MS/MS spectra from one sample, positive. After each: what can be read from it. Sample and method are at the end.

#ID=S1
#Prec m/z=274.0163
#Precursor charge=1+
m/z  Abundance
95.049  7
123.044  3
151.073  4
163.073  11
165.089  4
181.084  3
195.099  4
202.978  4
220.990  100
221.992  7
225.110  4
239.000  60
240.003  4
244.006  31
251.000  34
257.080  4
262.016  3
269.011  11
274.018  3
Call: Losses from the precursor: CH2O to 244.006. No confident formula. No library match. Eluted at 1.9 min.

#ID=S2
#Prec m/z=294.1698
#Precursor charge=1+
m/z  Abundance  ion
67.054  3
71.086  4
81.070  5  C6H9+
93.070  4
95.049  5  C6H7O+ (loss of C10H17NO3)
95.085  6  C7H11+ (loss of C9H13NO4)
99.080  4
105.070  4
107.085  3
109.101  3
121.101  4
151.112  20  C10H15O+ (loss of C6H9NO3)
175.112  100  C12H15O+ (loss of C4H9NO3)
176.115  7
257.081  4
258.084  8
275.200  5
277.215  3
294.171  4  C16H24NO4+ (precursor)
Call: Ion formula probably C16H24NO4+. Estimated probability 0.79. Eluted at 4.9 min.

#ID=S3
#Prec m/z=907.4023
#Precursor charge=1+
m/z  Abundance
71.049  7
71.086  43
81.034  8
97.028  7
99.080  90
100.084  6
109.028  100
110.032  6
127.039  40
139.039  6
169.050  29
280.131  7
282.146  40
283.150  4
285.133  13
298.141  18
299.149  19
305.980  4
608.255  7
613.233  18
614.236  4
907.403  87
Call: Fragments with one fitting formula: 169.050 C8H9O4+, 139.039 C7H7O3+, 127.039 C6H7O3+, 109.028 C6H5O2+, 99.080 C6H11O+, 97.028 C5H5O2+, 81.034 C5H5O+, 71.086 C5H11+, 71.049 C4H7O+. No confident formula. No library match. Eluted at 9.0 min.

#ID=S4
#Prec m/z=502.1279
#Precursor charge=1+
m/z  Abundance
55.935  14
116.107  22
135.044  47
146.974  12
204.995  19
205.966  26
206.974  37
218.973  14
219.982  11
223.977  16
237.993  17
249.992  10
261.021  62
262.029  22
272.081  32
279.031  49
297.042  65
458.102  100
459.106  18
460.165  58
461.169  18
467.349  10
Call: Likely iron adduct ion: FeC16H34N2O10S+. Estimated probability 0.56. Eluted at 2.3 min.

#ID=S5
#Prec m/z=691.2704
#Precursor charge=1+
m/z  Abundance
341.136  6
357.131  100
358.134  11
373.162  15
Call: Tentative formulas, best first: C36H44NaO12+ (100% of fragment height). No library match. Eluted at 3.7 min.

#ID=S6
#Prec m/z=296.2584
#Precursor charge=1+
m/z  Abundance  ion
67.053  5  C5H7+
70.064  4  C4H8N+
71.085  6  C5H11+
81.069  6
83.084  3
93.069  4
95.084  6
97.100  3
99.079  7
107.086  4  C8H11+ (loss of C10H23NO2)
109.101  5  C8H13+ (loss of C10H21NO2)
112.076  3  C6H10NO+ (loss of C12H24O)
121.101  4  C9H13+ (loss of C9H21NO2)
125.096  2  C8H13O+ (loss of C10H21NO)
135.117  4  C10H15+ (loss of C8H19NO2)
151.112  3  C10H15O+ (loss of C8H19NO)
269.186  3
277.216  9
278.220  4
278.248  52  C18H32NO+ (loss of H2O)
279.253  5
296.258  100  C18H34NO2+ (precursor)
Call: Ion formula C18H34NO2+; adduct and structure open. This scan alone may not settle the call. Estimated probability 0.98. Eluted at 5.0 min.

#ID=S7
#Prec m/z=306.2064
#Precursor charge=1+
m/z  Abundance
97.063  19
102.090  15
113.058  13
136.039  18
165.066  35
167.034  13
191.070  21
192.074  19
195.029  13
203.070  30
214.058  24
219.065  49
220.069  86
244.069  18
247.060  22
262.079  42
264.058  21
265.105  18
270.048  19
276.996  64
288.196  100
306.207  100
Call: Ion formula C18H28NO3+; adduct and structure open. Much of the strong signal is not assigned to this ion. Eluted at 3.7 min.

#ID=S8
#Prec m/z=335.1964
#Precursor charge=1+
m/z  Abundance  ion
81.070  5  C6H9+
95.049  4
109.065  5  C7H9O+
122.097  6  C8H12N+
137.060  12  C8H9O2+ (loss of C10H18N2O2)
139.039  4
140.107  7  C8H14NO+ (loss of C10H13NO3)
153.055  15  C8H9O3+ (loss of C10H18N2O)
179.070  4
183.149  100  C10H19N2O+ (loss of C8H8O3)
184.153  5
197.081  23  C10H13O4+ (loss of C8H14N2)
209.165  62  C12H21N2O+ (loss of C6H6O3)
210.168  5
236.089  4
253.038  10
269.011  4
271.012  13
271.048  6
289.022  6
294.026  7
335.195  80  C18H27N2O4+ (precursor)
Call: Likely formula C18H26N2O4 ([M+H]+, ion C18H27N2O4+). Estimated probability 0.84. Eluted at 2.6 min.

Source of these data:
Acquired on: Q Exactive
Sample: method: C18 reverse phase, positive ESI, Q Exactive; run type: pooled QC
Data set: Chemical and Genetic Fungal Diversity
Repository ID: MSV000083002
